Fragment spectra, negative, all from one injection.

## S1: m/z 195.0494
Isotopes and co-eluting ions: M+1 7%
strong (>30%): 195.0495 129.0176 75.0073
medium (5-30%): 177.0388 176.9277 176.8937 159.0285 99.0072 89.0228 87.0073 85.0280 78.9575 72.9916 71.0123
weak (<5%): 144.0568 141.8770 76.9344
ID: Ion formula C6H11O7-; adduct and structure open. A better scan would help confirm this. Much of the strong signal is not assigned to this ion. tR 469 s. Collision energy 35.

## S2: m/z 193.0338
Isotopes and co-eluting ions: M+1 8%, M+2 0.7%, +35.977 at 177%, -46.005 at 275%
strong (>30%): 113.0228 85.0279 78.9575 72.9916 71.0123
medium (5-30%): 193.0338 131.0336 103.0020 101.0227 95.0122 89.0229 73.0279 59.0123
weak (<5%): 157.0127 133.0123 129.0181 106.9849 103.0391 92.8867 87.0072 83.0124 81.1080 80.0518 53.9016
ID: Tentative composition C6H9O7-. A better scan would help confirm this. Much of the strong signal is not assigned to this ion. tR 475 s. Collision energy 35.

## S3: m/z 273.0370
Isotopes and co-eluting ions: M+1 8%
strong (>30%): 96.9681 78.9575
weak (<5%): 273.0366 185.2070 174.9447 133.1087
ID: Ion C7H14O9P-, likely [M-H]- of C7H15O9P; structure open. Much of the strong signal is not assigned to this ion. tR 496 s. Collision energy 35.

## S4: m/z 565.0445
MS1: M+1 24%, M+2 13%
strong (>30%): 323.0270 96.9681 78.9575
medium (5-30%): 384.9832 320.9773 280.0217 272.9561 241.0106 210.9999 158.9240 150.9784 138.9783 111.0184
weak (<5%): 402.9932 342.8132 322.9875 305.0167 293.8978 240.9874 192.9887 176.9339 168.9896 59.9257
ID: Ion formula C15H23N2O17P2-; adduct and structure open. Much of the strong signal is not assigned to this ion. tR 529 s. Collision energy 35.

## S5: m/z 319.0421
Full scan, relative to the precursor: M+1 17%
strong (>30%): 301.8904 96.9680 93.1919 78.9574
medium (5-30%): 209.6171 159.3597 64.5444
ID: Tentative composition C8H16O11P-. Much of the strong signal is not assigned to this ion. tR 540 s. Collision energy 35.

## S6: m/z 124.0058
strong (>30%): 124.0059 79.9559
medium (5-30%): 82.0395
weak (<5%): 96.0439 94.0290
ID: Reads as inorganic or metal-containing ion. A better scan would help confirm this. (p = 0.78). tR 546 s. Collision energy 35.

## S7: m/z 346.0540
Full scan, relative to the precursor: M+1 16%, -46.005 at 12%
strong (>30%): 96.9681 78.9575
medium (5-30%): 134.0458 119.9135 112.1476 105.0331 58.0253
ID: Ion formula C10H13N5O7P-; adduct and structure open. A better scan would help confirm this. Much of the strong signal is not assigned to this ion. tR 550 s. Collision energy 35.

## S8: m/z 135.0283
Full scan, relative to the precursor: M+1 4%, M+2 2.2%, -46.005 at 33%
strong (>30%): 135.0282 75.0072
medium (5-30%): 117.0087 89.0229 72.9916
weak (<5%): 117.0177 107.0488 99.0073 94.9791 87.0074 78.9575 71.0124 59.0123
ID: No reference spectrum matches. No formula scored well. Neutral losses: CH2O2 to 89.0229, C2H4O2 to 75.0072. tR 554 s. Collision energy 35.

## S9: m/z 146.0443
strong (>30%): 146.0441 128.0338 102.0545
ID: Ion formula C5H8NO4-; adduct and structure open. A better scan would help confirm this. The spectrum may be mixed. tR 585 s. Collision energy 35.

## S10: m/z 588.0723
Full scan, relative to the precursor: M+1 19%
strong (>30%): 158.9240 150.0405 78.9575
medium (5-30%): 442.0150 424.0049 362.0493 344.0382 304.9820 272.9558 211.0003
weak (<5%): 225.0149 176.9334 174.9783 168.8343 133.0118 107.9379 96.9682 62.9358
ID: Ion formula C16H24N5O15P2-; adduct and structure open. Much of the strong signal is not assigned to this ion. tR 592 s. Collision energy 35.

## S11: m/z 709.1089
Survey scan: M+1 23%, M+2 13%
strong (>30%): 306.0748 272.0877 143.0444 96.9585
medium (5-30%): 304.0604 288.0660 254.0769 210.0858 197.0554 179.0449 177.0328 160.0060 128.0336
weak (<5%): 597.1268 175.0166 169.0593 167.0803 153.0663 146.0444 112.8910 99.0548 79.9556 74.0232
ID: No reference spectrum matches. No formula scored well. tR 595 s. Collision energy 35.

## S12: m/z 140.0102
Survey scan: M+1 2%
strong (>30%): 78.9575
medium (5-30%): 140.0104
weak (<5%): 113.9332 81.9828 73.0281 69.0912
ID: [M-H]- of C2H8NO4P; best candidate, uncertain: Ethanolamine phosphate, NCCOP(=O)(O)O. Much of the strong signal is not assigned to this ion. tR 602 s. Collision energy 35.

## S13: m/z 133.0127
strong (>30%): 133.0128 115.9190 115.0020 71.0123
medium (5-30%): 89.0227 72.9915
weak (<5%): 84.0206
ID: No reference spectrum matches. No formula scored well. Neutral losses: H2O to 115.0020. The spectrum may be mixed. tR 612 s. Collision energy 35.

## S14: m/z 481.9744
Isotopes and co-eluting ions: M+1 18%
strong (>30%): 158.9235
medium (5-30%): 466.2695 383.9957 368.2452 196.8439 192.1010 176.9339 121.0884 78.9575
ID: Ion formula C9H15N3O14P3-; adduct and structure open. A better scan would help confirm this. Much of the strong signal is not assigned to this ion. tR 636 s. Collision energy 35.

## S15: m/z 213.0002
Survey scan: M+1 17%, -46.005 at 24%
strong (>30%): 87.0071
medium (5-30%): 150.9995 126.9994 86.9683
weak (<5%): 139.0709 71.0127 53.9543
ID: Tentative composition C6H6NaO7-. This ion alone may not settle the call. tR 643 s. Collision energy 35.

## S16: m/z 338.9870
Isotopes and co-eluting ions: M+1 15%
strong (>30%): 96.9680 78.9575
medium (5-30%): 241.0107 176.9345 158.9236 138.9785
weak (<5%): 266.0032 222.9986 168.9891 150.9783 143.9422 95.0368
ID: Tentative composition C6H13O12P2-. This spectrum alone may not be enough to confirm it. Much of the strong signal is not assigned to this ion. tR 660 s. Collision energy 35.

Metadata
Organism or sample type: Mus musculus
Acquired on: Thermo Q Exactive Orbitrap
Genotype: Akita (diabetic dam)
Material: placenta
Method: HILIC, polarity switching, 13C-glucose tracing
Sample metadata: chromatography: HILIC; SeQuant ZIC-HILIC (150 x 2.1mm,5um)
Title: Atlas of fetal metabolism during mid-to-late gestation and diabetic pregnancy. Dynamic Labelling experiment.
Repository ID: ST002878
